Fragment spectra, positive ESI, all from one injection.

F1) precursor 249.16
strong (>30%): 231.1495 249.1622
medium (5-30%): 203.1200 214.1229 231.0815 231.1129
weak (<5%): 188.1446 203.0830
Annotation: No confident formula. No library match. RT = 2.5 min

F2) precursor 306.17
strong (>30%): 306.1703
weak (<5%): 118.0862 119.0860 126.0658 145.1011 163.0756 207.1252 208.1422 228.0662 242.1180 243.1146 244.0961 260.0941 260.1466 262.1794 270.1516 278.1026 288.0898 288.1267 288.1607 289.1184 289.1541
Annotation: Low-mass fragments fit 119.0860 C9H11+, 118.0862 C5H12NO2+. No confident formula. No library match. RT = 2.4 min

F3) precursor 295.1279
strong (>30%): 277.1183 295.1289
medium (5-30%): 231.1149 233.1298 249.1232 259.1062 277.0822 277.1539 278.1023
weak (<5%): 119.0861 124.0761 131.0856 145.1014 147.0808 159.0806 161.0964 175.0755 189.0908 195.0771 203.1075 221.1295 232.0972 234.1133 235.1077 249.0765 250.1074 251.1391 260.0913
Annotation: Low-mass fragments fit 131.0856 C10H11+, 124.0761 C7H10NO+. No confident formula. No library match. RT = 2.3 min

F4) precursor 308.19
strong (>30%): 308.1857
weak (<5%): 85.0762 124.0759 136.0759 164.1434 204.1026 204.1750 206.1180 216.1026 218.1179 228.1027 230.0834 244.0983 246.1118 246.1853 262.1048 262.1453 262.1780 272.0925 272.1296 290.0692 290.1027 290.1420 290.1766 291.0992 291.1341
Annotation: Low-mass fragments fit 164.1434 C11H18N+, 85.0762 C4H9N2+. No confident formula. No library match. RT = 2.4 min

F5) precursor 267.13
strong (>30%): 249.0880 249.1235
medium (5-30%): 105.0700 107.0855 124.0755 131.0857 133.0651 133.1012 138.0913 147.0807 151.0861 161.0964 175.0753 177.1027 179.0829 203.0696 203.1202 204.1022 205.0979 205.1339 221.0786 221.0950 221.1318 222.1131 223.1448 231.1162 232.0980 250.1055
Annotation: Reads as calcium adduct ion (CaC10H27O3S+). Estimated probability 0.51. RT = 2.4 min

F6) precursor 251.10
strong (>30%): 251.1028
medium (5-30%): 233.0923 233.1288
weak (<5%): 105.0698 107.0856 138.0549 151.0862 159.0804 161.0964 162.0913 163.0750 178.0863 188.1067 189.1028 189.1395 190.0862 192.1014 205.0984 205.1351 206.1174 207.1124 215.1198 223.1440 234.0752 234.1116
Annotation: Low-mass fragments fit 138.0549 C7H8NO2+. No confident formula. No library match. RT = 2.2 min

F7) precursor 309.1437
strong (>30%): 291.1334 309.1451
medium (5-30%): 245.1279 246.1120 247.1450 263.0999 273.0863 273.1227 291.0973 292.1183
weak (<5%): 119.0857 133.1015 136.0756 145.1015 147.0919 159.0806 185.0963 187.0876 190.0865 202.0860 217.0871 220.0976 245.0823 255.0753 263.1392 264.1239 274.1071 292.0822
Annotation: Low-mass fragments fit 147.0919 C9H11N2+, 136.0756 C8H10NO+, 133.1015 C10H13+, 119.0857 C9H11+. No confident formula. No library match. RT = 2.4 min

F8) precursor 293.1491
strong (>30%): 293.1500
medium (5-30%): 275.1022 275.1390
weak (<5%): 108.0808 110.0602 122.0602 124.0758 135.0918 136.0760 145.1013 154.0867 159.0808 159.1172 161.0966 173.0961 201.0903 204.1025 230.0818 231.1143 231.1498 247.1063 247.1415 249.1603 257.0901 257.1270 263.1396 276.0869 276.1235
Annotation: Low-mass fragments fit 159.1172 C12H15+, 154.0867 C8H12NO2+, 136.0760 C8H10NO+, 135.0918 C8H11N2+, 124.0758 C7H10NO+, 122.0602 C7H8NO+, 110.0602 C6H8NO+, 108.0808 C7H10N+. No confident formula. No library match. RT = 2.4 min

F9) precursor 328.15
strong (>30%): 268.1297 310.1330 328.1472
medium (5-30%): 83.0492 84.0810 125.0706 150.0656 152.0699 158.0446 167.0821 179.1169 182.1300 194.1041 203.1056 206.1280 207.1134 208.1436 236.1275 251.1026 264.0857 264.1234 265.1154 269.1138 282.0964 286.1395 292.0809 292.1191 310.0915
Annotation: Low-mass fragments fit 167.0821 C8H11N2O2+, 158.0446 C6H8NO4+, 125.0706 C6H9N2O+, 84.0810 C5H10N+, 83.0492 C5H7O+. No confident formula. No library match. RT = 2.5 min

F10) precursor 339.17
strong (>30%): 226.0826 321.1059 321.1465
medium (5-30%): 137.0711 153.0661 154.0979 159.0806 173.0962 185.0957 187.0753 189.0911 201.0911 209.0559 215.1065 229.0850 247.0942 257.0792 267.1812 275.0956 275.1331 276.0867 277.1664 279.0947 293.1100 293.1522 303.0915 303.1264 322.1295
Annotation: Low-mass fragments fit 154.0979 C7H12N3O+, 153.0661 C7H9N2O2+, 137.0711 C7H9N2O+. No confident formula. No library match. RT = 2.5 min

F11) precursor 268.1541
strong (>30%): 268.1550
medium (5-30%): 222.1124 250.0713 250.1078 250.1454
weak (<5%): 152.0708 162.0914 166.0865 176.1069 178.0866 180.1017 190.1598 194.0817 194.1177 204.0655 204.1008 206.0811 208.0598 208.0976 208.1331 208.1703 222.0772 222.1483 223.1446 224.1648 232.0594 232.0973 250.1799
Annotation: Low-mass fragments fit 166.0865 C9H12NO2+, 152.0708 C8H10NO2+. No confident formula. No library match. RT = 2.5 min

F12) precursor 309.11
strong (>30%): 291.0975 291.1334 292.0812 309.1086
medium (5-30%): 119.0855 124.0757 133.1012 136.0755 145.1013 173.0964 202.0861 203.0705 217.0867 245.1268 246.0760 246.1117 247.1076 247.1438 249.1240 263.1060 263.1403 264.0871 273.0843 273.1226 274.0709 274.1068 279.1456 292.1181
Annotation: Low-mass fragments fit 136.0755 C8H10NO+, 133.1012 C10H13+, 124.0757 C7H10NO+, 119.0855 C9H11+. No confident formula. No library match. RT = 2.2 min

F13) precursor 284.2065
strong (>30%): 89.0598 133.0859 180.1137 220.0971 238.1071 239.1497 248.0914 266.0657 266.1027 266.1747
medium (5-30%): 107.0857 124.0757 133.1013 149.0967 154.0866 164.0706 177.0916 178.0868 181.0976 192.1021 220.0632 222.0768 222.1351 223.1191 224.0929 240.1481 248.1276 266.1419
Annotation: No confident formula. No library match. RT = 2.4 min

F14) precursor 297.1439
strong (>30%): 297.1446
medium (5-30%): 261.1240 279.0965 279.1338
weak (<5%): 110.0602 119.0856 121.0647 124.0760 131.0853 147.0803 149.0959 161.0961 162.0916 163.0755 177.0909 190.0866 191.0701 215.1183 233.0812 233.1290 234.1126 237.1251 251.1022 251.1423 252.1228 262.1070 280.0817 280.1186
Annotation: Low-mass fragments fit 149.0959 C10H13O+, 131.0853 C10H11+, 124.0760 C7H10NO+, 121.0647 C8H9O+, 119.0856 C9H11+, 110.0602 C6H8NO+. No confident formula. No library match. RT = 2.4 min

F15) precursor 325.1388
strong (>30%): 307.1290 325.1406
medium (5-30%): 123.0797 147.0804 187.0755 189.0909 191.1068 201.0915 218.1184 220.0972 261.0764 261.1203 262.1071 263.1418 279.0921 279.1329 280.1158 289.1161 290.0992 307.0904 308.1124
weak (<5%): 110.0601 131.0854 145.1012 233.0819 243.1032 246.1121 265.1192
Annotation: Low-mass fragments fit 131.0854 C10H11+, 110.0601 C6H8NO+. No confident formula. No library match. RT = 2.3 min

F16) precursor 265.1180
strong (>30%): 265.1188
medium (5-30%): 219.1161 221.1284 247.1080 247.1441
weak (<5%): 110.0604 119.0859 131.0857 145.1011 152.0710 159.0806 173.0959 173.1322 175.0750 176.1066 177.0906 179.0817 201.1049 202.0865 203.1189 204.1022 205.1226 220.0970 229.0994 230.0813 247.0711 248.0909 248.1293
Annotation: Low-mass fragments fit 173.1322 C13H17+, 152.0710 C8H10NO2+, 131.0857 C10H11+, 119.0859 C9H11+, 110.0604 C6H8NO+. No confident formula. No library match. RT = 2.2 min

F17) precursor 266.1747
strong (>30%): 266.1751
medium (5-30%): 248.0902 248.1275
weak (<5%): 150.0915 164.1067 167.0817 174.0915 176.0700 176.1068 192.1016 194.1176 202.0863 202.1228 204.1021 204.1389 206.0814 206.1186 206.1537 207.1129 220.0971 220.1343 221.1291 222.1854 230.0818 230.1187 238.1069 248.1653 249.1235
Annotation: Low-mass fragments fit 164.1067 C10H14NO+, 150.0915 C9H12NO+. No confident formula. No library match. RT = 2.3 min

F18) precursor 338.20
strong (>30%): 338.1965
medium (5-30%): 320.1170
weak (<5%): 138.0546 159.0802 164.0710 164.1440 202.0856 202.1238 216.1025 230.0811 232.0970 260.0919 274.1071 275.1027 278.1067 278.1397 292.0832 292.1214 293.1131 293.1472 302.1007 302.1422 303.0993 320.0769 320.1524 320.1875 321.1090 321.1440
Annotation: Reads as iron adduct ion (FeC15H35N2ONa+). Estimated probability 0.54. RT = 2.3 min

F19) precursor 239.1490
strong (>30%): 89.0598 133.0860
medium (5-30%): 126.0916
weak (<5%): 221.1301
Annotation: Low-mass fragments fit 133.0860 C6H13O3+, 126.0916 C7H12NO+, 89.0598 C4H9O2+. No confident formula. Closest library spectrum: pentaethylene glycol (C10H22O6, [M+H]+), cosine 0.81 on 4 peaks; too weak to name it. RT = 2.4 min

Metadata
Source given for the study: environmental samples
Acquired on: Q Exactive
Run details: material: seawater dissolved organic matter; latitude and longitude as deposited: 34.85 N, 121.50 W; extract: PPL solid-phase extraction, methanol elution; method: C18 reverse phase, positive ESI, Q Exactive
Project: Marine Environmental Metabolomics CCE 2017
